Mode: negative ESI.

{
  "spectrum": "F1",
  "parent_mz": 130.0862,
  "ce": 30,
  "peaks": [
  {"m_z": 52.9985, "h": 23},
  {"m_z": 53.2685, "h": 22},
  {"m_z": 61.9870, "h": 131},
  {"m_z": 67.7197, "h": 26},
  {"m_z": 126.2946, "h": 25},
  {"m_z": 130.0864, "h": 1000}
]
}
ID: Ion formula C6H12NO2-; adduct and structure open. This scan alone may not settle the call. Retention 424 s.

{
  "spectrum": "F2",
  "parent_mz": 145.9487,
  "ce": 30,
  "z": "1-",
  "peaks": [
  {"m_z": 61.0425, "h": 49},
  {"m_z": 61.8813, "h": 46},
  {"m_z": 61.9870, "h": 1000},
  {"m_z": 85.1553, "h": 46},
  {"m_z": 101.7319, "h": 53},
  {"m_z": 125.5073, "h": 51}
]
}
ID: Likely inorganic or metal-containing ion. This scan alone may not settle the call. Confidence 0.72. Retention 424 s.

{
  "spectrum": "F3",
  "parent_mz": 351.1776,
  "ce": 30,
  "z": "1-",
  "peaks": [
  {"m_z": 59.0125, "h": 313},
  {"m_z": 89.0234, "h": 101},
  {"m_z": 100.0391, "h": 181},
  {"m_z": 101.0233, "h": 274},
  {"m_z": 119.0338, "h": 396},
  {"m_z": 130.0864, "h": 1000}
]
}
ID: Ion formula probably C14H27N2O8-. Confidence 0.52. Retention 424 s.
Fragment ions: 59.0125: C2H3O2- | 89.0234: C3H5O3- | 100.0391: C4H6NO2- | 101.0233: C4H5O3- | 119.0338: C4H7O4- | 130.0864: C6H12NO2-

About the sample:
Sample origin: Arabidopsis thaliana
Instrument: Thermo Q Exactive HF hybrid Orbitrap
Method: HILIC amide, negative mode
Material: plant tissue
Dataset: Arabidopsis Nit1 knockout metabolomics
